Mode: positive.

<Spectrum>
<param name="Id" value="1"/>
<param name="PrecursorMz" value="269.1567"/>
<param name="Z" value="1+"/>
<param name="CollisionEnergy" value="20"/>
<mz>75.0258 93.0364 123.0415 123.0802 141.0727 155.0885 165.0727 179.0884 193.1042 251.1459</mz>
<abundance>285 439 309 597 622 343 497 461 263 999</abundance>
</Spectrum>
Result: Neutral losses: H2O to 251.1459. Candidate ion formulas, none certain: C15H25O2S+ 0.71. Under C15H25O2S+: main product ions: 251.1459 C15H23OS+, 193.1042 C12H17S+, 179.0884 C11H15S+, 165.0727 C10H13S+, 155.0885 C9H15S+, 141.0727 C8H13S+, 123.0802 C8H11O+, 93.0364 C3H9OS+, 75.0258 C3H7S+. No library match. Observed at 11.2 min.

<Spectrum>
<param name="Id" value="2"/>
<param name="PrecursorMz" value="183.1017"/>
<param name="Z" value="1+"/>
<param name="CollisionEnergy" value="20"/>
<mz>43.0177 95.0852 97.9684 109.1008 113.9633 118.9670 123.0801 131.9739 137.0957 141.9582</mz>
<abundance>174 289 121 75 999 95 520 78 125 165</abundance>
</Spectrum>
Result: Ion C10H15O3+, likely [M+H]+ of C10H14O3; structure open. Some main peaks are unassigned, so the spectrum may be mixed. Observed at 11.2 min.

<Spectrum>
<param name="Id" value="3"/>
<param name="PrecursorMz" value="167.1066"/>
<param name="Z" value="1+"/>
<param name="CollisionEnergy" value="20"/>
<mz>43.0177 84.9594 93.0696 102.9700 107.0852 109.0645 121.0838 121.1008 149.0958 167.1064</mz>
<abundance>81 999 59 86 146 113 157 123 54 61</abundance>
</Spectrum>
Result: Ion C10H15O2+, likely [M+H]+ of C10H14O2; structure open. Some main peaks are unassigned, so the spectrum may be mixed. The spectrum may be mixed. Observed at 11.2 min.

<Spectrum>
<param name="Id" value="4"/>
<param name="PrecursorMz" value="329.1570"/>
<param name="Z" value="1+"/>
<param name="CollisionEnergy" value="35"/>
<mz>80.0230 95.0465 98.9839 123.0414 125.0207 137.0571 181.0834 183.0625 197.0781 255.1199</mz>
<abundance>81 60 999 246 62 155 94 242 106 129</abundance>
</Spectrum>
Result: Candidate ion formulas, none certain: C14H26NaO7+ 0.25. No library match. Observed at 11.2 min.

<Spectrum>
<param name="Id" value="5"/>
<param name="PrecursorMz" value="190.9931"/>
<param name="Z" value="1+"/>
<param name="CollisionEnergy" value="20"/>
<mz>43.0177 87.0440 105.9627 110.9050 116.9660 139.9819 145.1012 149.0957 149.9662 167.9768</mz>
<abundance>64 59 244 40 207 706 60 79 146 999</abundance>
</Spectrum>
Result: Likely inorganic or metal-containing ion. Observed at 11.2 min.

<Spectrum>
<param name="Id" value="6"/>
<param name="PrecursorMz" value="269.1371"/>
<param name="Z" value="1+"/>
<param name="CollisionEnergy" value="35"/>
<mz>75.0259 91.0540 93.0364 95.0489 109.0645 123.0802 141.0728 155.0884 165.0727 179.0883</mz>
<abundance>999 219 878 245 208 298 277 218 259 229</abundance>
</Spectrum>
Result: Fragments with one fitting formula: 123.0802 C8H11O+, 109.0645 C7H9O+, 95.0489 C6H7O+, 91.0540 C7H7+. Often a marker: 91.0540 (benzyl or tropylium); isomers are possible. No formula scored well. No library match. The spectrum may be mixed. Observed at 11.3 min.

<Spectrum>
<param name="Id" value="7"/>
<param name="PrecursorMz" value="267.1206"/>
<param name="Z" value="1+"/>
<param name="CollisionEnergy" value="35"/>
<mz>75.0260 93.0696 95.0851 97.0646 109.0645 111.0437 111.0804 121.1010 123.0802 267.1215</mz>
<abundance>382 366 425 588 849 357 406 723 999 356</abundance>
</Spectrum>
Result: Tentative composition C12H20NaO5+. This spectrum alone may not be enough to confirm it. Observed at 11.3 min.
Annotated peaks: m/z 267.1215 C12H20NaO5+ precursor; m/z 123.0802 C8H11O+; m/z 121.1010 C9H13+; m/z 111.0804 C7H11O+; m/z 111.0437 C6H7O2+; m/z 109.0645 C7H9O+; m/z 97.0646 C6H9O+; m/z 95.0851 C7H11+; m/z 93.0696 C7H9+

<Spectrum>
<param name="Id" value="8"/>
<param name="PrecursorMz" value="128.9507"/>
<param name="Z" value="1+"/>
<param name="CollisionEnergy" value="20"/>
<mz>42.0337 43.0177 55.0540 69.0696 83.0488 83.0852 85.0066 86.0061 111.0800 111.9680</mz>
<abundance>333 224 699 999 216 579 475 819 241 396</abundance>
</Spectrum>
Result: No formula scored well. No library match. Observed at 11.3 min.

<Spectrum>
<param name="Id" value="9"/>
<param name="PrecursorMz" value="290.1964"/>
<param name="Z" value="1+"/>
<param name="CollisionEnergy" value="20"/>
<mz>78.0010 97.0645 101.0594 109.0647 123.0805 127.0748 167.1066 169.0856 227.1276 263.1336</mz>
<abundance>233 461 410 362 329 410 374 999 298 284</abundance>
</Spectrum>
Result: Ion C14H28NO5+, likely [M+NH4]+ of C14H24O5; structure open. Observed at 11.4 min.
Annotated peaks: m/z 227.1276 C12H19O4+ loss of C2H9NO; m/z 127.0748 C7H11O2+; m/z 123.0805 C8H11O+; m/z 109.0647 C7H9O+; m/z 101.0594 C5H9O2+; m/z 97.0645 C6H9O+

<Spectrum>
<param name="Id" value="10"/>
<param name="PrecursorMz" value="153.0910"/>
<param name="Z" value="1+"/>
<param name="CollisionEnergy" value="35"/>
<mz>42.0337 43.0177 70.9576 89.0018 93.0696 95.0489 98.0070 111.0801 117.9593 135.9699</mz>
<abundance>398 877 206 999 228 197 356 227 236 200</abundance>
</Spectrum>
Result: Ion formula C9H13O2+; adduct and structure open. Some main peaks are unassigned, so the spectrum may be mixed. Observed at 11.4 min.

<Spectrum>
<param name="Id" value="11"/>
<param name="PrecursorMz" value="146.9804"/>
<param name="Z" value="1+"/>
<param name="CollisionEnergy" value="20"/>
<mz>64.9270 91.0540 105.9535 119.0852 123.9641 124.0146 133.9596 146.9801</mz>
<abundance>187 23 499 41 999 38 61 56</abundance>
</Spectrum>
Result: Likely inorganic or metal-containing ion. Observed at 11.4 min.

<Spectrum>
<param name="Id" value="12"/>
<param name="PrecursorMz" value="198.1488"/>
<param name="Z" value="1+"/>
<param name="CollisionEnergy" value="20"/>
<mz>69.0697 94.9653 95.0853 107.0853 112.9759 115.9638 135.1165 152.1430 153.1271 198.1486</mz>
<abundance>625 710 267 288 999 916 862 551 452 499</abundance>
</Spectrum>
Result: Tentative composition C11H20NO2+. Observed at 11.4 min.
Annotated peaks: m/z 198.1486 C11H20NO2+ precursor; m/z 153.1271 C10H17O+ loss of CH3NO; m/z 152.1430 C10H18N+ loss of CH2O2; m/z 135.1165 C10H15+ loss of CH5NO2; m/z 107.0853 C8H11+ loss of C3H9NO2; m/z 95.0853 C7H11+; m/z 69.0697 C5H9+

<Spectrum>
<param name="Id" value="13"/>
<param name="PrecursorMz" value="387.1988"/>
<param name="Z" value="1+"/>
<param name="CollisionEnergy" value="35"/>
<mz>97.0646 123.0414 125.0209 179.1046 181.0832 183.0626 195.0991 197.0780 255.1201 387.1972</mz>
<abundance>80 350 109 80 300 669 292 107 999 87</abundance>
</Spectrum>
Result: Ion C17H32NaO8+, likely [M+Na]+ of C17H32O8; structure open. Observed at 11.4 min.
Annotated peaks: m/z 387.1972 C17H32NaO8+ precursor; m/z 255.1201 C11H20NaO5+; m/z 197.0780 C8H14NaO4+; m/z 195.0991 C9H16NaO3+; m/z 183.0626 C7H12NaO4+; m/z 181.0832 C8H14NaO3+; m/z 179.1046 C9H16NaO2+; m/z 125.0209 C4H6NaO3+; m/z 123.0414 C5H8NaO2+; m/z 97.0646 C6H9O+

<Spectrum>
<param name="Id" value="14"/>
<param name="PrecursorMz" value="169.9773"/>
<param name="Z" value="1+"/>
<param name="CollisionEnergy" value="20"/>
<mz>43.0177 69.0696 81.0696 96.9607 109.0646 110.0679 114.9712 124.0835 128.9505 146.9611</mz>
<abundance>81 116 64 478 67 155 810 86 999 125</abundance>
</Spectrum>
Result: Likely inorganic or metal-containing ion. Observed at 11.4 min.

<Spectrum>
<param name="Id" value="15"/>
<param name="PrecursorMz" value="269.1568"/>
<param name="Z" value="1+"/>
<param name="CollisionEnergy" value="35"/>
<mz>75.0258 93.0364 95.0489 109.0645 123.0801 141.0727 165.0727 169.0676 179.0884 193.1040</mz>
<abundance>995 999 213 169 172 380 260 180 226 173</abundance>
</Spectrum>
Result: Candidate ion formulas, none certain: C15H25O2S+ 0.86. Under C15H25O2S+: fragments: 193.1040 C12H17S+, 179.0884 C11H15S+, 169.0676 C9H13OS+, 165.0727 C10H13S+, 141.0727 C8H13S+, 123.0801 C8H11O+, 109.0645 C7H9O+, 95.0489 C6H7O+, 93.0364 C3H9OS+, 75.0258 C3H7S+. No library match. Observed at 11.4 min.

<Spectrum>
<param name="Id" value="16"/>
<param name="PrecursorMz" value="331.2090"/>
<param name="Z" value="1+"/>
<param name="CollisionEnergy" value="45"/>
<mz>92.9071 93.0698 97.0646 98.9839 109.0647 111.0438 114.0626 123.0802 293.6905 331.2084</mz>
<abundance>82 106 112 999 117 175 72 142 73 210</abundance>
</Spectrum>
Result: Ion C15H32NaO6+, likely [M+Na]+ of C15H32O6; structure open. Likely class: Organooxygen compounds. Another ion of the same compound would help confirm this. Observed at 11.5 min.
Annotated peaks: m/z 331.2084 C15H32NaO6+ precursor; m/z 123.0802 C8H11O+; m/z 111.0438 C6H7O2+; m/z 109.0647 C7H9O+; m/z 97.0646 C6H9O+; m/z 93.0698 C7H9+

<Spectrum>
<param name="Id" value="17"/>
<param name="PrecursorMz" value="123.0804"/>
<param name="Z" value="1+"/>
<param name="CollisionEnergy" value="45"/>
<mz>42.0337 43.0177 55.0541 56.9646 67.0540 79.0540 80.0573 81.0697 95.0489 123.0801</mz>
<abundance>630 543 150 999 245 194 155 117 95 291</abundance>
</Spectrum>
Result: Ion C8H11O+, likely [M+H]+ of C8H10O; structure open. Observed at 11.5 min.

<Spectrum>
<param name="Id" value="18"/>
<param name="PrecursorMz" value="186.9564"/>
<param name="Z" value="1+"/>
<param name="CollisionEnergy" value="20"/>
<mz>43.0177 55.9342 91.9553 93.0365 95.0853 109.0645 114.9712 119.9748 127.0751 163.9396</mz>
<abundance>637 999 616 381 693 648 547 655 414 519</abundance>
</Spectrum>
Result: Likely iron adduct ion: FeC4H5NO4+. Observed at 11.6 min.

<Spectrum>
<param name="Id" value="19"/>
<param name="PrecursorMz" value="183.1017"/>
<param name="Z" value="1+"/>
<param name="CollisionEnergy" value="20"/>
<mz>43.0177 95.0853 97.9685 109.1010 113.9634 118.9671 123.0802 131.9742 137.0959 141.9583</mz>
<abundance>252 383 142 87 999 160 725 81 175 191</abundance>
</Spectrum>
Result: Ion C10H15O3+, likely [M+H]+ of C10H14O3; structure open. Observed at 11.6 min.
Annotated peaks: m/z 137.0959 C9H13O+ loss of CH2O2; m/z 123.0802 C8H11O+ loss of C2H4O2; m/z 109.1010 C8H13+ loss of C2H2O3; m/z 95.0853 C7H11+ loss of C3H4O3; m/z 43.0177 C2H3O+

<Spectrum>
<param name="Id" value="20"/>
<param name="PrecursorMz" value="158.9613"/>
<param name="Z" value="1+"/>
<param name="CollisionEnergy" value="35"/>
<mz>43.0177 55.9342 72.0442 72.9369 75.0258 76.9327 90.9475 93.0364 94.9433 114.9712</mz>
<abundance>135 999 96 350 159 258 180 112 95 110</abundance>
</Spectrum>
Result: Likely iron adduct ion: FeC3H5NO3+. Observed at 11.7 min.

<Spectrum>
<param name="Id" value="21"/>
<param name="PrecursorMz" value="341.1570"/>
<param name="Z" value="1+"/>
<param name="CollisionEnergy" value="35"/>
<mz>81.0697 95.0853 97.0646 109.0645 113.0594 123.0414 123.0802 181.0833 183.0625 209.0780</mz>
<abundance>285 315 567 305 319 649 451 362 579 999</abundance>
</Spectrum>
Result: Ion C15H26NaO7+, likely [M+Na]+ of C15H26O7; structure open. Observed at 11.7 min.
Annotated peaks: m/z 209.0780 C9H14NaO4+; m/z 183.0625 C7H12NaO4+; m/z 181.0833 C8H14NaO3+; m/z 123.0802 C8H11O+; m/z 123.0414 C5H8NaO2+; m/z 113.0594 C6H9O2+; m/z 109.0645 C7H9O+; m/z 97.0646 C6H9O+; m/z 95.0853 C7H11+; m/z 81.0697 C6H9+

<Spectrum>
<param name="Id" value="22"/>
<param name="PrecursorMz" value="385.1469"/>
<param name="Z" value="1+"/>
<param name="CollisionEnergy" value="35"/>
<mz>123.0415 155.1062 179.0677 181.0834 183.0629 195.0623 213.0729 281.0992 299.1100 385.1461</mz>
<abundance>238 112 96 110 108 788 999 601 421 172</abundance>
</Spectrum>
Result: [M+Na]+ of C16H26O9, probably CC(O)CC(=O)OC(C)CC(=O)OC(C)CC(=O)OC(C)CC(=O)O. Likely class: Carboxylic acids and derivatives. Observed at 11.7 min.
Annotated peaks: m/z 385.1461 C16H26NaO9+ precursor; m/z 299.1100 C12H20NaO7+ loss of C4H6O2; m/z 281.0992 C12H18NaO6+; m/z 213.0729 C8H14NaO5+; m/z 195.0623 C8H12NaO4+; m/z 183.0629 C7H12NaO4+; m/z 181.0834 C8H14NaO3+; m/z 179.0677 C8H12NaO3+; m/z 155.1062 C9H15O2+; m/z 123.0415 C5H8NaO2+
Structure candidates for C16H26O9 [M+Na]+, most likely first: CC(O)CC(=O)OC(C)CC(=O)OC(C)CC(=O)OC(C)CC(=O)O: 0.75; none of these: 0.25

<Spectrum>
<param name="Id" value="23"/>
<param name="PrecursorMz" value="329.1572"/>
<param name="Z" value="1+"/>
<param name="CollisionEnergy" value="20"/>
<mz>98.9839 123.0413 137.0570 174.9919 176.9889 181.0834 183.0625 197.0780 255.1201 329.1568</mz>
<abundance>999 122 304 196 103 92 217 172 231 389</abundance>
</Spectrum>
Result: Candidate ion formulas, none certain: C14H26NaO7+ 0.23. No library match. Observed at 11.7 min.

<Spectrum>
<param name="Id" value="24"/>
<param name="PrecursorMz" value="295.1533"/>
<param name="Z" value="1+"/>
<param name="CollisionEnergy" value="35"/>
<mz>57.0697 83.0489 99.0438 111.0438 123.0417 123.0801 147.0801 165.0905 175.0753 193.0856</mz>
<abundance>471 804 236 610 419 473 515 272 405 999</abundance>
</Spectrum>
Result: Fragments with one fitting formula: 123.0801 C8H11O+, 111.0438 C6H7O2+, 99.0438 C5H7O2+, 83.0489 C5H7O+, 57.0697 C4H9+. Candidate ion formulas, none certain: C16H23O5+ 0.34. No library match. Observed at 11.7 min.

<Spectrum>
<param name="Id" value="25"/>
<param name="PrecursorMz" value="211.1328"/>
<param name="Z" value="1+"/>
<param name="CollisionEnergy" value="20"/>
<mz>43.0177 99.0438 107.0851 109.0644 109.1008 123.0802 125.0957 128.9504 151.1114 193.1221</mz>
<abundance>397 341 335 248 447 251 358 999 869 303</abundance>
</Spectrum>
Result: Ion formula C12H19O3+; adduct and structure open. Observed at 11.8 min.
Annotated peaks: m/z 193.1221 C12H17O2+ loss of H2O; m/z 151.1114 C10H15O+ loss of C2H4O2; m/z 125.0957 C8H13O+ loss of C4H6O2; m/z 123.0802 C8H11O+ loss of C4H8O2; m/z 109.1008 C8H13+; m/z 109.0644 C7H9O+; m/z 107.0851 C8H11+; m/z 99.0438 C5H7O2+; m/z 43.0177 C2H3O+

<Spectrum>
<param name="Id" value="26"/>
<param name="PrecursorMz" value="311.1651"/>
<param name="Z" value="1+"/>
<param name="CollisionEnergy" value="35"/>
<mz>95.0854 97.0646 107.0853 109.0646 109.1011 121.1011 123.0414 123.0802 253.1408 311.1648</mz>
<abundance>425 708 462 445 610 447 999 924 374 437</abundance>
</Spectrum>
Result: Fragments with one fitting formula: 123.0802 C8H11O+, 121.1011 C9H13+, 109.1011 C8H13+, 109.0646 C7H9O+, 107.0853 C8H11+, 97.0646 C6H9O+, 95.0854 C7H11+. No formula scored well. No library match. The spectrum may be mixed. Observed at 11.8 min.

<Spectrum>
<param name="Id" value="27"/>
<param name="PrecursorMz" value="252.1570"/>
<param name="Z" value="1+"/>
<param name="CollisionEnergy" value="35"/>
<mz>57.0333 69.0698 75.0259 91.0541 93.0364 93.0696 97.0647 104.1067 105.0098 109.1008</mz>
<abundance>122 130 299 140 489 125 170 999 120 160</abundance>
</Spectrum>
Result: Fragments with one fitting formula: 109.1008 C8H13+, 104.1067 C5H14NO+, 97.0647 C6H9O+, 69.0698 C5H9+, 57.0333 C3H5O+. Often a marker: 104.1067 (choline); isomers are possible. No formula scored well. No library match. Observed at 11.8 min.

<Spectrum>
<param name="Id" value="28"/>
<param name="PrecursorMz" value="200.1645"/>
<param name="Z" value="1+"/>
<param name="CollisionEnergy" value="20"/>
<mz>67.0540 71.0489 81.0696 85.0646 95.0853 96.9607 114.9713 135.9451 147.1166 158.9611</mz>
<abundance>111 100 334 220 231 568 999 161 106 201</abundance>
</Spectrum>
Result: Tentative composition C11H22NO2+. This spectrum alone may not be enough to confirm it. Some main peaks are unassigned, so the spectrum may be mixed. Observed at 11.9 min.

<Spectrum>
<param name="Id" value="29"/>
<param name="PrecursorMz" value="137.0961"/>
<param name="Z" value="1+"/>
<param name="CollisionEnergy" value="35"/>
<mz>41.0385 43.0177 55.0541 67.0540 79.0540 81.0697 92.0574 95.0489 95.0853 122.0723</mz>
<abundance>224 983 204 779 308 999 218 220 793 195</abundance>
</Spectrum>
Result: Ion C9H13O+, likely [M+H]+ of C9H12O; structure open. Observed at 11.9 min.
Annotated peaks: m/z 122.0723 C8H10O+•; m/z 95.0853 C7H11+ loss of C2H2O; m/z 95.0489 C6H7O+ loss of C3H6; m/z 81.0697 C6H9+ loss of C3H4O; m/z 79.0540 C6H7+ loss of C3H6O; m/z 67.0540 C5H7+ loss of C4H6O; m/z 55.0541 C4H7+ loss of C5H6O; m/z 43.0177 C2H3O+ loss of C7H10; m/z 41.0385 C3H5+ loss of C6H8O

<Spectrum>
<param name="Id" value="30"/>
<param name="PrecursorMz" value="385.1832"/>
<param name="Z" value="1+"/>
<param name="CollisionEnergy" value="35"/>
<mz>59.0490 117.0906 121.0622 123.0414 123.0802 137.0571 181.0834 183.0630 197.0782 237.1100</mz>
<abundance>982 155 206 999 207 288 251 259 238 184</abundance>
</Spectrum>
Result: Tentative composition C17H30NaO8+. Observed at 11.9 min.
Annotated peaks: m/z 237.1100 C11H18NaO4+; m/z 197.0782 C8H14NaO4+; m/z 183.0630 C7H12NaO4+; m/z 181.0834 C8H14NaO3+; m/z 137.0571 C6H10NaO2+; m/z 123.0802 C8H11O+; m/z 123.0414 C5H8NaO2+; m/z 121.0622 C6H10NaO+; m/z 117.0906 C6H13O2+; m/z 59.0490 C3H7O+

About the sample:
Organism: Homo sapiens
Acquired on: Thermo Orbitrap Fusion Lumos Tribrid
Health: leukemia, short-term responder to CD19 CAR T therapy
Method: reversed-phase positive mode
Material: CAR-T cells
Treatment: rapamycin (mTOR inhibitor)
Sample: outcome: Short term responders
Study: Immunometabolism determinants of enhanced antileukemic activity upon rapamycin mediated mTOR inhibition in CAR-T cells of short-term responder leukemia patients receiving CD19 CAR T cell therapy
